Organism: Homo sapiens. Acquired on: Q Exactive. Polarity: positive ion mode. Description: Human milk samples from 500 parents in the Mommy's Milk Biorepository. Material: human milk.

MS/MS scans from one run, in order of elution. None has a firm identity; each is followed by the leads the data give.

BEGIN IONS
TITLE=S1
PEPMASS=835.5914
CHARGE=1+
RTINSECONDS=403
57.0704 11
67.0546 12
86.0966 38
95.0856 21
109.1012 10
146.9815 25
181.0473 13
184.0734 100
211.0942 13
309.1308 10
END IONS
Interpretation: Fragments with one fitting formula: 109.1012 C8H13+, 95.0856 C7H11+, 86.0966 C5H12N+, 67.0546 C5H7+.

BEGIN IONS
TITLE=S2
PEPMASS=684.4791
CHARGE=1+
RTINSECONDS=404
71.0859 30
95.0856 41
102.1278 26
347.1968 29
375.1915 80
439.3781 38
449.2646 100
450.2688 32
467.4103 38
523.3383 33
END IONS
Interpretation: Fragments with one fitting formula: 102.1278 C6H16N+, 95.0856 C7H11+, 71.0859 C5H11+.

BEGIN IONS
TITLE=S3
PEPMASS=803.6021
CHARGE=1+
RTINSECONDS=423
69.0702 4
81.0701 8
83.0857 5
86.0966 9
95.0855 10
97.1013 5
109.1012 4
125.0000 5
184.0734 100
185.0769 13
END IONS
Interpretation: Fragments with one fitting formula: 97.1013 C7H13+, 95.0855 C7H11+, 86.0966 C5H12N+, 83.0857 C6H11+, 81.0701 C6H9+.

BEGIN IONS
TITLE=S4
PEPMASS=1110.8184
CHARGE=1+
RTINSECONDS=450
57.0704 22 C4H9+
71.0859 47 C5H11+
91.8928 2
113.1325 9 C8H17+
193.0132 31 C9H5O5+
305.1385 100 C17H21O5+
306.1418 15
323.1490 16 C17H23O6+
324.1529 2
END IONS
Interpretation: [2M+NH4]+ of C33H54O6; a weak lead is tris(2-methylheptyl) benzene-1,2,4-tricarboxylate, CCCCCC(C)COC(=O)c1ccc(C(=O)OCC(C)CCCCC)c(C(=O)OCC(C)CCCCC)c1 or something close to it. Class: Benzene and substituted derivatives. Another ion of the same compound would help confirm this.

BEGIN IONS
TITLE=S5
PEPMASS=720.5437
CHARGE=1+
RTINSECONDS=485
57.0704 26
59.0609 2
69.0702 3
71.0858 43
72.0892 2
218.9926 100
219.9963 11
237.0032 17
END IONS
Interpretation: Fragments with one fitting formula: 71.0858 C5H11+, 57.0704 C4H9+.

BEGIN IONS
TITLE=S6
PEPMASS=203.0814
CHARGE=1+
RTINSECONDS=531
80.0496 20 C5H6N+ (loss of C6H5NO2)
81.0337 26 C5H5O+ (loss of C6H6N2O)
108.0444 32 C6H6NO+ (loss of C5H5NO)
123.0804 30
126.0550 47 C6H8NO2+ (loss of C5H3N)
175.0867 24 C10H11N2O+ (loss of CO)
176.0707 26 C10H10NO2+ (loss of HCN)
184.1338 28
187.0867 25
203.0816 100 C11H11N2O2+ precursor
END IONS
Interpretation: Tentative composition C11H11N2O2+.
